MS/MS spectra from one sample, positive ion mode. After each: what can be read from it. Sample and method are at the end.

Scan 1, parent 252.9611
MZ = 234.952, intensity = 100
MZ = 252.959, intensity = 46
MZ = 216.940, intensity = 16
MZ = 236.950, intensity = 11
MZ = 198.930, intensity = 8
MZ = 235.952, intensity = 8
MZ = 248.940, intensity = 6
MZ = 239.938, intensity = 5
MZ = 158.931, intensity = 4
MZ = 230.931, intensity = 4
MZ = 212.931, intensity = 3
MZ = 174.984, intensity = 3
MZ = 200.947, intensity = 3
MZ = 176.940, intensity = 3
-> Likely inorganic or metal-containing ion. Confidence 0.80. tR 85 s.

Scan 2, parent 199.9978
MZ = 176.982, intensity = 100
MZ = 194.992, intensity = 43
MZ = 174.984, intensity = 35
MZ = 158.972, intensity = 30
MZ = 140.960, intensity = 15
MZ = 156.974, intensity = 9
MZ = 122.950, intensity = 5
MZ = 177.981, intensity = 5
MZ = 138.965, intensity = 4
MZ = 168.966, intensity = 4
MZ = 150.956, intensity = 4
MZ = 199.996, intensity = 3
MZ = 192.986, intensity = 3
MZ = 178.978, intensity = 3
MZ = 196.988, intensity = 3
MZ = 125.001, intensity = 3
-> Likely inorganic or metal-containing ion. Confidence 0.80. tR 33 s.

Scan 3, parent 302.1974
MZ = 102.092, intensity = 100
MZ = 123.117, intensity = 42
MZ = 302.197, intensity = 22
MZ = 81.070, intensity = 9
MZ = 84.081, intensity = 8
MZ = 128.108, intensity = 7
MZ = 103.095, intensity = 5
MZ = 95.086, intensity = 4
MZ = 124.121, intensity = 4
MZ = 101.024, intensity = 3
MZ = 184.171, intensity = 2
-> [M+H]+ of C15H27NO5; best candidate, uncertain: CC1(C)CC(OC(=O)CCC(=O)O)CC(C)(C)N1CCO. Confidence 0.66. tR 47 s.
Chance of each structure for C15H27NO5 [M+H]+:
  CC1(C)CC(OC(=O)CCC(=O)O)CC(C)(C)N1CCO, p=0.66
  CC1(C)CC(O)CC(C)(C)N1CCOC(=O)CCC(=O)O, p=0.05
  CCON1C(C)(C)CC(OC(=O)CCC(=O)O)CC1(C)C, p=0.04
  CC(O)N1C(C)(C)CC(OC(=O)CCC(=O)O)CC1(C)C, p=0.03
  other, p=0.22
Fragment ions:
  81.070: C6H9+
  84.081: C5H10N+
  95.086: C7H11+
  102.092: C5H12NO+
  123.117: C9H15+
  128.108: C7H14NO+
  302.197: C15H28NO5+ precursor

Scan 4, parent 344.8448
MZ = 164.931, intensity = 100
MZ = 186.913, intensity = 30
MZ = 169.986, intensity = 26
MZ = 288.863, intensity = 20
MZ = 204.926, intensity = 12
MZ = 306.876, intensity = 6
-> Likely inorganic or metal-containing ion. Confidence 0.80. tR 19 s.

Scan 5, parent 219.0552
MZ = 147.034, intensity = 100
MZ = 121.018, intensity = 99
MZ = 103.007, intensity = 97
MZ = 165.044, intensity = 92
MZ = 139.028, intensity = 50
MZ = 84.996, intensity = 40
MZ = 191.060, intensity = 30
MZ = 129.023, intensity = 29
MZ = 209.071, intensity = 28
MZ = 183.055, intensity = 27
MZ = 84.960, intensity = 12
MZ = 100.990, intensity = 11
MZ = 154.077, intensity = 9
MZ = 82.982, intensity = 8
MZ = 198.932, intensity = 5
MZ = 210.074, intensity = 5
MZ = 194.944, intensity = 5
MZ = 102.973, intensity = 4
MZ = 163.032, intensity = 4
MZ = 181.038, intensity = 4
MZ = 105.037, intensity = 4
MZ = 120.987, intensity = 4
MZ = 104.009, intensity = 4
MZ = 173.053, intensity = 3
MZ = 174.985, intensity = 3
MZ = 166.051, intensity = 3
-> Reads as calcium adduct ion (CaC8H14NO2Na+). Confidence 0.73. tR 53 s.

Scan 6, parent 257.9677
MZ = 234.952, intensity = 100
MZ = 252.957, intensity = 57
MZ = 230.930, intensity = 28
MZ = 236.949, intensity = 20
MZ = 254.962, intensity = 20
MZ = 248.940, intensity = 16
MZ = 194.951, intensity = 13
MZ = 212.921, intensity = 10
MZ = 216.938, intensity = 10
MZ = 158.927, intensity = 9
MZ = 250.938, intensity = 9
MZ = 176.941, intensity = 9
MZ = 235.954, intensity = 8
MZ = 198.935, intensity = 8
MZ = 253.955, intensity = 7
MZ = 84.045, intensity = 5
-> Likely inorganic or metal-containing ion. Confidence 0.80. tR 36 s.

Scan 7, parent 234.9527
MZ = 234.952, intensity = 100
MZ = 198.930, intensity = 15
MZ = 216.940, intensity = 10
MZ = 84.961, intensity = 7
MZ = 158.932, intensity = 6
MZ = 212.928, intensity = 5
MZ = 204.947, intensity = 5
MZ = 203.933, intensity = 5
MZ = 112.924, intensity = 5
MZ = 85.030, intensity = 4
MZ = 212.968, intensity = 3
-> Likely inorganic or metal-containing ion. Confidence 0.80. tR 50 s.

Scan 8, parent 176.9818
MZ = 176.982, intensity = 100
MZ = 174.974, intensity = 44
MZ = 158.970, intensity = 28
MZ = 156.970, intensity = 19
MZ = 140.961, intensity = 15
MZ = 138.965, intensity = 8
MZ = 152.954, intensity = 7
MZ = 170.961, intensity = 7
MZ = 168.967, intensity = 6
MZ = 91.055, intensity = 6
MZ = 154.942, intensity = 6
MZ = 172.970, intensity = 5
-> Likely inorganic or metal-containing ion. Confidence 0.80. tR 50 s.

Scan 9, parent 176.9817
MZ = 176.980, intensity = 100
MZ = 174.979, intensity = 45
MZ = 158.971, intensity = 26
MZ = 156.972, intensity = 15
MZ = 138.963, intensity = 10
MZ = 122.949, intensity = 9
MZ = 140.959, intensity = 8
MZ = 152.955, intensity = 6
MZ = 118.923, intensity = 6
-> Likely inorganic or metal-containing ion. Confidence 0.80. tR 80 s.

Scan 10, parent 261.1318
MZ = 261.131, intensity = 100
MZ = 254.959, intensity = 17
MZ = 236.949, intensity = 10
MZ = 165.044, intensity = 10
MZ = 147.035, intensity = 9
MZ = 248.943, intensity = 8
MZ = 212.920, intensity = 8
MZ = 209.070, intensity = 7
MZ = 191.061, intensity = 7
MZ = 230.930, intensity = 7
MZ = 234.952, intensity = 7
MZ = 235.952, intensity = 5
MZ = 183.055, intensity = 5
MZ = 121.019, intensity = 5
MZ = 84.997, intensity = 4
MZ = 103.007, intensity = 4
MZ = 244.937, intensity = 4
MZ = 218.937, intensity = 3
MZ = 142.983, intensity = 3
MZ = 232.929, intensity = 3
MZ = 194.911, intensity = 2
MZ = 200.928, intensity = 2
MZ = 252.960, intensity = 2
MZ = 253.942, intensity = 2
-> Likely inorganic or metal-containing ion. This scan alone may not settle the call. Confidence 0.78. tR 60 s.

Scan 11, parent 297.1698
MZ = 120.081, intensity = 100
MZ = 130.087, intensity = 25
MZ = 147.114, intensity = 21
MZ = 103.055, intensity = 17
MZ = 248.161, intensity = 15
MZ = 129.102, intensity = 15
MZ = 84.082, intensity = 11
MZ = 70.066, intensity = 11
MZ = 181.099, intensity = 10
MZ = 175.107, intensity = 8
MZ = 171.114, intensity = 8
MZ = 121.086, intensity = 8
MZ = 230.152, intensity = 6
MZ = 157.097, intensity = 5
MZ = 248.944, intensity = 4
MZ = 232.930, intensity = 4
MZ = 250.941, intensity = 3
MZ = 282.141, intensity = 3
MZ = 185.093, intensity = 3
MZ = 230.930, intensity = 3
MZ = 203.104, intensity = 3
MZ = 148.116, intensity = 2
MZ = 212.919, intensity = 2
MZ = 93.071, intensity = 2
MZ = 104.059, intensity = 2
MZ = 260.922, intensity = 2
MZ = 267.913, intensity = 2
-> By mass alone: 103.055 C8H7+, 84.082 C5H10N+, 70.066 C4H8N+. tR 55 s.

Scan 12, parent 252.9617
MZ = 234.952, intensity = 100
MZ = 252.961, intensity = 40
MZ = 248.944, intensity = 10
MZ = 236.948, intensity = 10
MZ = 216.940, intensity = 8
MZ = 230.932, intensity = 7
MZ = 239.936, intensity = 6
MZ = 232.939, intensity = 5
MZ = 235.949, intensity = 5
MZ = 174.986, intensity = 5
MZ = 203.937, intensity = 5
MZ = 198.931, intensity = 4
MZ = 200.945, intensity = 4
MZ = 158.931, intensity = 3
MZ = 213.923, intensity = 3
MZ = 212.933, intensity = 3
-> Likely inorganic or metal-containing ion. Confidence 0.80. tR 48 s.

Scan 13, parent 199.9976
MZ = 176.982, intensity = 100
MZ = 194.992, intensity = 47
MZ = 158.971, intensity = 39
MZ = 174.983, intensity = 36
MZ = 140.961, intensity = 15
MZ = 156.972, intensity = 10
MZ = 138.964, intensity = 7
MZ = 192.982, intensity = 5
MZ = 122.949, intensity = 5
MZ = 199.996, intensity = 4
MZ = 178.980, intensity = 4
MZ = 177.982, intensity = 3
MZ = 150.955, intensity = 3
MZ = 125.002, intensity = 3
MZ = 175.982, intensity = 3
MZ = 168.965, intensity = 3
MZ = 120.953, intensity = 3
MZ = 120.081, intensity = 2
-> Likely inorganic or metal-containing ion. Confidence 0.80. tR 65 s.

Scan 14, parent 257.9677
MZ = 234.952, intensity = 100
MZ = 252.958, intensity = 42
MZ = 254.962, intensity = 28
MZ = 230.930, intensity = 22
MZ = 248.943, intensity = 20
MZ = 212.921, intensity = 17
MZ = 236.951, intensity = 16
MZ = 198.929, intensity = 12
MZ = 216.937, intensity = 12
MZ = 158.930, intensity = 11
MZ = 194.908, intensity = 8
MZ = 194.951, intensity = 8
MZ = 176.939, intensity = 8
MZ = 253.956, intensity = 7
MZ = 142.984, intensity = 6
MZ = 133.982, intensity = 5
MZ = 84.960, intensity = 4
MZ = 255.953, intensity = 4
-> Likely inorganic or metal-containing ion. Confidence 0.80. tR 70 s.

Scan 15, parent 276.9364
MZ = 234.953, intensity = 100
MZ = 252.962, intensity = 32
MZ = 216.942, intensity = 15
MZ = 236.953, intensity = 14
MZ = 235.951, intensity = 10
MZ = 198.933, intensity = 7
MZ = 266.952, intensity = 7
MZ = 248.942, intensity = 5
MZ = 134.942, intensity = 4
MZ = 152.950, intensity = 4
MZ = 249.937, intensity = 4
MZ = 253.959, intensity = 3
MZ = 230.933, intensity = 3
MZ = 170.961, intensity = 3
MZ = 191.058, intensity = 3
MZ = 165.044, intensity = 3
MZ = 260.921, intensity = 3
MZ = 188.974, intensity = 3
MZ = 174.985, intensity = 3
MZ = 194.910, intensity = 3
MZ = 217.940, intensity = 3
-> Likely inorganic or metal-containing ion. Confidence 0.80. tR 66 s.

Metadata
Species: Mus musculus
Instrument: impact
Preparation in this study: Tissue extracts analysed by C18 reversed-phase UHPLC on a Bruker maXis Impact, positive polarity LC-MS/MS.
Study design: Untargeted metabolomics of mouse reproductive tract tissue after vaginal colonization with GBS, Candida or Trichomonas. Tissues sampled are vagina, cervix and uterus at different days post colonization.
Treatment: Trichomonas colonization
Material: cervix
Method: C18 RP-UHPLC positive maXis Impact
